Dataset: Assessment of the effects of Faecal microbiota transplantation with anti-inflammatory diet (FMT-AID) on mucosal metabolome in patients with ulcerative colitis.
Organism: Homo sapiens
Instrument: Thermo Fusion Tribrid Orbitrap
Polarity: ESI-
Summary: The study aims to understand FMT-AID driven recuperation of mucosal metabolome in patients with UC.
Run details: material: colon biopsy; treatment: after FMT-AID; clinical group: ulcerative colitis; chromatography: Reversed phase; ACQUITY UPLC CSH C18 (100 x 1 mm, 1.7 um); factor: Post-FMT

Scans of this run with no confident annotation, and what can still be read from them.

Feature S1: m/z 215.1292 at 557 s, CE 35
(51.9477;17);
(64.0624;18);
(73.8805;17);
(92.8647;17);
(100.9329;20);
(103.0393;19) [C4H7O3-];
(134.0473;18);
(153.1277;84) [C10H17O-];
(197.1170;34) [C11H17O3-];
(201.8906;22);
(215.1278;100) [precursor]
Result: [M-H]- of C11H20O4; best candidate, uncertain: Undecanedioic acid, O=C(O)CCCCCCCCCC(=O)O. Class: Fatty Acyls. Estimated probability 0.56.
Chance of each structure for C11H20O4 [M-H]-: 56% Undecanedioic acid, O=C(O)CCCCCCCCCC(=O)O | 44% other

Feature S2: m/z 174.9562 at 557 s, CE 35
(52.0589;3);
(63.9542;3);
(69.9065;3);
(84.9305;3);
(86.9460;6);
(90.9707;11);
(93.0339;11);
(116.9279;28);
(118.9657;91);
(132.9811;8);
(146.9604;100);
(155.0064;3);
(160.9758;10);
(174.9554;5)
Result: Likely calcium adduct ion: CaC3H3O6-. Estimated probability 0.89.

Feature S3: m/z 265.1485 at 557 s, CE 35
(78.9585;14);
(79.9567;2);
(96.9595;100) [HO4S-];
(112.9847;2);
(219.1381;3);
(265.1466;97) [precursor]
Result: Likely Dodecyl sulfate, CCCCCCCCCCCCOS(=O)(=O)O or a close isomer (C12H26O4S, [M-H]-). Class: Organic sulfuric acids and derivatives. Estimated probability 0.90.
Chance of each structure for C12H26O4S [M-H]-: 90% Dodecyl sulfate, CCCCCCCCCCCCOS(=O)(=O)O | 10% other

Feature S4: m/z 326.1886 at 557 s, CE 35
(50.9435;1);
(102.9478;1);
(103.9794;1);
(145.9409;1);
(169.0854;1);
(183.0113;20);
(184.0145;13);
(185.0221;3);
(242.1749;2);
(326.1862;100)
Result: Tentatively Dodecylbenzenesulfonic acid, CCCCCCCCCCCCc1ccc(S(=O)(=O)O)cc1 or a related isomer (C18H30O3S, [M-H]-). Class: Benzene and substituted derivatives. The selected precursor is its M+1 isotope peak. Estimated probability 0.56.

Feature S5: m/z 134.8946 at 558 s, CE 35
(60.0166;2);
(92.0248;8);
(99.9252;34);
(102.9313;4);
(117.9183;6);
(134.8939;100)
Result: Reads as inorganic or metal-containing ion. Estimated probability 0.80.

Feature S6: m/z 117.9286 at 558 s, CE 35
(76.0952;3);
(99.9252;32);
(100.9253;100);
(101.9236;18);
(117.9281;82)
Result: Reads as inorganic or metal-containing ion. This scan alone may not settle the call. Estimated probability 0.78.

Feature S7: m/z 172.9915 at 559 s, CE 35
(79.9568;9);
(93.0340;100) [C6H5O-];
(127.1122;2);
(154.9465;3);
(172.9905;28) [precursor]
Result: Tentatively Phenylsulfate, O=S(=O)(O)Oc1ccccc1 or a related isomer (C6H6O4S, [M-H]-). Estimated probability 0.64.
Chance of each structure for C6H6O4S [M-H]-: 45% Phenylsulfate, O=S(=O)(O)Oc1ccccc1 | 55% other

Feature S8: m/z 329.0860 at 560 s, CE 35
(99.0811;3) [C6H11O-];
(102.9329;5);
(132.0574;18) [C9H8O-•];
(133.0651;7) [C9H9O-];
(135.0445;4) [C8H7O2-];
(139.1121;4);
(146.9226;3);
(148.0522;23) [C9H8O2-•];
(171.1018;8);
(183.1383;3);
(211.1331;17);
(229.1435;10);
(299.0366;3) [C16H11O4S-];
(329.0840;100) [precursor]
Result: [M-H]- of C18H18O4S; best candidate, uncertain: 4,4'-Sulfonylbis[2-(prop-2-en-1-yl)phenol], C=CCc1cc(S(=O)(=O)c2ccc(O)c(CC=C)c2)ccc1O. Estimated probability 0.53.
Chance of each structure for C18H18O4S [M-H]-: 53% 4,4'-Sulfonylbis[2-(prop-2-en-1-yl)phenol], C=CCc1cc(S(=O)(=O)c2ccc(O)c(CC=C)c2)ccc1O | 5% C=CCc1cccc(S(=O)(=O)c2cccc(CC=C)c2O)c1O | 3% 1-prop-2-enoxy-4-(4-prop-2-enoxyphenyl)sulfonylbenzene, C=CCOc1ccc(S(=O)(=O)c2ccc(OCC=C)cc2)cc1 | 39% other

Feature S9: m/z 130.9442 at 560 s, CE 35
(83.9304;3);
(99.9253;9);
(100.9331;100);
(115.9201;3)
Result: Reads as inorganic or metal-containing ion. Estimated probability 0.80.

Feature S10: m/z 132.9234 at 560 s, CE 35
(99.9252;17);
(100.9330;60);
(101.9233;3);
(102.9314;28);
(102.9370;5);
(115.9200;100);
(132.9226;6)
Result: Reads as inorganic or metal-containing ion. Estimated probability 0.80.

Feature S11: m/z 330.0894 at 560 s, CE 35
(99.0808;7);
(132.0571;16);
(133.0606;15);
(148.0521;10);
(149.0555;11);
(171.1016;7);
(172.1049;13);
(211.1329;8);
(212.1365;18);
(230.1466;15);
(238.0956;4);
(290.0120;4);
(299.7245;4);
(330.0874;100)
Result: Composition C18H17O4S-; not identified further. The selected precursor is its M+1 isotope peak.

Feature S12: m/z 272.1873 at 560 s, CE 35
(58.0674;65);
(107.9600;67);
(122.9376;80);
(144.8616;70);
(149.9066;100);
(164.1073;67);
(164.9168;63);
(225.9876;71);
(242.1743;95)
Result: Composition C14H26NO4-; not identified further. This scan alone may not settle the call. Some main peaks are unassigned, so the spectrum may be mixed.

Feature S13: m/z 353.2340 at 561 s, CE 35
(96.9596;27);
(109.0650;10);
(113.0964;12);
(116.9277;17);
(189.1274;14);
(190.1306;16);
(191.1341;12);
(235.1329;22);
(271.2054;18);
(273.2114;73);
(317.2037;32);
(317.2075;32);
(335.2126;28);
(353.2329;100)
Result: Likely formula C20H34O5 ([M-H]-, ion C20H33O5-).

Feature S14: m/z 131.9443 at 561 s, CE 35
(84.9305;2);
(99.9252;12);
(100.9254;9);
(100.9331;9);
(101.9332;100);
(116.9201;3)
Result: Reads as inorganic or metal-containing ion. Estimated probability 0.80.

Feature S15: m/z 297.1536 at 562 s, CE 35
(170.0037;1);
(183.0112;40) [C8H7O3S-];
(184.0191;6) [C8H8O3S-•];
(197.0271;2) [C9H9O3S-];
(198.0348;1);
(297.1518;100) [precursor]
Result: Tentatively 4-decan-3-ylbenzenesulfonic acid, CCCCCCCC(CC)c1ccc(S(=O)(=O)O)cc1 or a related isomer (C16H26O3S, [M-H]-). Class: Benzene and substituted derivatives. Estimated probability 0.50.
Chance of each structure for C16H26O3S [M-H]-: 4% 4-decan-3-ylbenzenesulfonic acid, CCCCCCCC(CC)c1ccc(S(=O)(=O)O)cc1 | 4% C10-LAS, CCCCCCC(CCC)c1ccc(S(=O)(=O)O)cc1 | 3% 4-decan-2-ylbenzenesulfonic acid, CCCCCCCCC(C)c1ccc(S(=O)(=O)O)cc1 | 89% other

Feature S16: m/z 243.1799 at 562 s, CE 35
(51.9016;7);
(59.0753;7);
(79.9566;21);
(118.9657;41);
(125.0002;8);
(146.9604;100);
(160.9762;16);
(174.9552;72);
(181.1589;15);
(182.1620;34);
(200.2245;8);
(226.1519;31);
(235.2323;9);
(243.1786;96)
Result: Composition C13H24NO3-; not identified further. The selected precursor is its M+1 isotope peak.

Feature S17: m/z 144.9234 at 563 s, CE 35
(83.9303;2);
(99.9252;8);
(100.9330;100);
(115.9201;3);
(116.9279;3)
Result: Reads as inorganic or metal-containing ion. Estimated probability 0.80.

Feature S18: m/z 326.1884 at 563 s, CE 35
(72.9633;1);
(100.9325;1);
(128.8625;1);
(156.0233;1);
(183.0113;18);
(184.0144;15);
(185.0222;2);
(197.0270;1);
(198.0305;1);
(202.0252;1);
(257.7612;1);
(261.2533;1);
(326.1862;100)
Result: Likely formula C18H30O3S ([M-H]-, ion C18H29O3S-). Class: Benzene and substituted derivatives. The selected precursor is its M+1 isotope peak. Estimated probability 0.93.

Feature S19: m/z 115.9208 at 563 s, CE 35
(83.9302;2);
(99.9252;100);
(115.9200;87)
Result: Reads as inorganic or metal-containing ion. This scan alone may not settle the call. Estimated probability 0.78.

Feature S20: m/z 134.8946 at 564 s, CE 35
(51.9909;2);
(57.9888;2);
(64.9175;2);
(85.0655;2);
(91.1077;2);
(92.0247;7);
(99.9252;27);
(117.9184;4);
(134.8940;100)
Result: Reads as inorganic or metal-containing ion. Estimated probability 0.80.

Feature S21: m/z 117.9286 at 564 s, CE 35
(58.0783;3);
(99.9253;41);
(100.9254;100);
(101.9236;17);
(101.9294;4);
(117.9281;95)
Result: Reads as inorganic or metal-containing ion. This scan alone may not settle the call. Estimated probability 0.78.

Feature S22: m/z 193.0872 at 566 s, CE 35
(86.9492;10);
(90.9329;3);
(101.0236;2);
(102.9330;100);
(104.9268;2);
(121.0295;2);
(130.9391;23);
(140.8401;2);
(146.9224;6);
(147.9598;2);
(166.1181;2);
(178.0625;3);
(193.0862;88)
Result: Tentative composition C11H13O3-. Some main peaks are unassigned, so the spectrum may be mixed.

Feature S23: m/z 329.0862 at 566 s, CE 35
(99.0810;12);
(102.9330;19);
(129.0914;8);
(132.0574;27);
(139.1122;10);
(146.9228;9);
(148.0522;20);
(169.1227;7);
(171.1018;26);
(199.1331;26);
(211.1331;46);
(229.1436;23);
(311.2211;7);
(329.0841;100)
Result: Composition C18H17O4S-; not identified further. The spectrum may be mixed.

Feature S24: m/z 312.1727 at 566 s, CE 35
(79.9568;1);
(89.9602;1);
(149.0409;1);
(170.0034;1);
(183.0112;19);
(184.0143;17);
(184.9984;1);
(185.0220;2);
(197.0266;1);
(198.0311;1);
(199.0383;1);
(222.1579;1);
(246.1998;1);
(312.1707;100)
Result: Likely formula C17H28O3S ([M-H]-, ion C17H27O3S-). Class: Benzene and substituted derivatives. The selected precursor is its M+1 isotope peak. Estimated probability 0.93.

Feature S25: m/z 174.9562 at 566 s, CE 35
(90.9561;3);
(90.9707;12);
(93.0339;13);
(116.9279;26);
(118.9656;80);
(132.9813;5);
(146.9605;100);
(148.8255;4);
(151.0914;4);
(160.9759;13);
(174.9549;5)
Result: Likely calcium adduct ion: CaC3H3O6-. Estimated probability 0.89.

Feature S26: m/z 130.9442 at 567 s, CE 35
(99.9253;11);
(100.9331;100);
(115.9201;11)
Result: Reads as inorganic or metal-containing ion. Estimated probability 0.80.

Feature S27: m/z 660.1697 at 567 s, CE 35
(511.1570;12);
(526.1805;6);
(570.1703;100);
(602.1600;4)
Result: Formula candidates: C27H35NO16P- 0.22.

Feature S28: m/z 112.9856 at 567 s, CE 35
(68.9952;100) [CF3-];
(84.9900;7) [CF3O-];
(100.9105;5);
(112.9848;7) [precursor]
Result: [M-H]- of C2HF3O2; best candidate, uncertain: Trifluoroacetic acid, O=C(O)C(F)(F)F. Class: Carboxylic acids and derivatives. Estimated probability 0.51.
Chance of each structure for C2HF3O2 [M-H]-: 51% Trifluoroacetic acid, O=C(O)C(F)(F)F | 14% 2,2-difluoro-2-hydroxyacetyl fluoride, O=C(F)C(O)(F)F | 5% difluoromethyl carbonofluoridate, O=C(F)OC(F)F | 30% other

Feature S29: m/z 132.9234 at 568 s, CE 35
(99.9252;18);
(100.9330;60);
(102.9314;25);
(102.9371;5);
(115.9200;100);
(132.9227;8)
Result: Reads as inorganic or metal-containing ion. Estimated probability 0.80.
